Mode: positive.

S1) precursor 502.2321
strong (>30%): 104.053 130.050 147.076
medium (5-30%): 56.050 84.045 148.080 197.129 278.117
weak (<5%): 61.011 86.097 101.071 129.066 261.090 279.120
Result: Small ions: 147.076 C5H11N2O3+, 130.050 C5H8NO3+, 84.045 C4H6NO+. No formula scored well. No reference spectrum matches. Eluted at 86 s.

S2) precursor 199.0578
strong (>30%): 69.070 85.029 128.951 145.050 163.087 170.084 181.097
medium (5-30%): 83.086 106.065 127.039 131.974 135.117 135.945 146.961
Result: Small ions: 145.050 C6H9O4+, 127.039 C6H7O3+, 106.065 C7H8N+, 85.029 C4H5O2+, 69.070 C5H9+. No formula scored well. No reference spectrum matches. Eluted at 59 s.

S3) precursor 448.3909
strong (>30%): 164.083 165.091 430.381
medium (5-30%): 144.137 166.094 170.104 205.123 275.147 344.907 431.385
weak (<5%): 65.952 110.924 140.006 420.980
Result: Precursor loses H2O to 430.381. Tentative formulas, best first: C27H50N3O2+ 0.56. The first would be C27H49N3O2 as [M+H]+. Assuming C27H50N3O2+: main product ions: 430.381 C27H48N3O+, 205.123 C13H17O2+, 165.091 C10H13O2+. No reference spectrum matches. Eluted at 473 s.

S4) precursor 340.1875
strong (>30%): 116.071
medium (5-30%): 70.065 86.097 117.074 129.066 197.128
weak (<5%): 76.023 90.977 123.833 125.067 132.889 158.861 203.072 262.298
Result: [M+H]+ of C16H25N3O5; a weak lead is CCC(C)C(NC(=O)C1CCC(=O)N1)C(=O)N1CCCC1C(=O)O or something close to it. (p = 0.52). Eluted at 147 s.
Fragment ions: m/z 70.065 C4H8N+; m/z 86.097 C5H12N+; m/z 116.071 C5H10NO2+; m/z 129.066 C5H9N2O2+; m/z 197.128 C10H17N2O2+
Chance of each structure for C16H25N3O5 [M+H]+: CCC(C)C(NC(=O)C1CCC(=O)N1)C(=O)N1CCCC1C(=O)O: 35%; CC(C)CC(NC(=O)C1CCC(=O)N1)C(=O)N1CCCC1C(=O)O: 11%; none of these: 54%

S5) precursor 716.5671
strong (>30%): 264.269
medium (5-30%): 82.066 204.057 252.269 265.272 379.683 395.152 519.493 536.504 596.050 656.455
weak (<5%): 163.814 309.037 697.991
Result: Ion C40H78NO9+, likely [M+H]+ of C40H77NO9; structure open. (p = 0.89). Eluted at 470 s.
Fragment ions: m/z 82.066 C5H8N+; m/z 252.269 C17H34N+; m/z 264.269 C18H34N+; m/z 519.493 C38H63+; m/z 536.504 C34H66NO3+

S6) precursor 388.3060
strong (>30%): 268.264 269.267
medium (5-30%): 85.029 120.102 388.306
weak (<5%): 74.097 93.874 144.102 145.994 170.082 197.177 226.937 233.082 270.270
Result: Small ions: 120.102 C5H14NO2+, 85.029 C4H5O2+. No formula scored well. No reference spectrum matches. Eluted at 259 s.

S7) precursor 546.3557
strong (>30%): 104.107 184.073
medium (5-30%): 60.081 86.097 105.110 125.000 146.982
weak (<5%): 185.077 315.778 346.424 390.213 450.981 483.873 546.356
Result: A weak lead: LPC 20:3, C28H52NO7P, [M+H]+. (p = 0.70). Eluted at 304 s.
Fragment ions: m/z 60.081 C3H10N+; m/z 86.097 C5H12N+; m/z 104.107 C5H14NO+; m/z 125.000 C2H6O4P+; m/z 184.073 C5H15NO4P+; m/z 546.356 precursor

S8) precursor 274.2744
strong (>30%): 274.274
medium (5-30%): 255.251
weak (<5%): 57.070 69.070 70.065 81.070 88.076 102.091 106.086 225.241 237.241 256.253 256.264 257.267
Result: Ion formula probably C16H36NO2+. Eluted at 253 s.

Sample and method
Species: Homo sapiens
Instrument: Q Exactive
Sample: material: human milk
Repository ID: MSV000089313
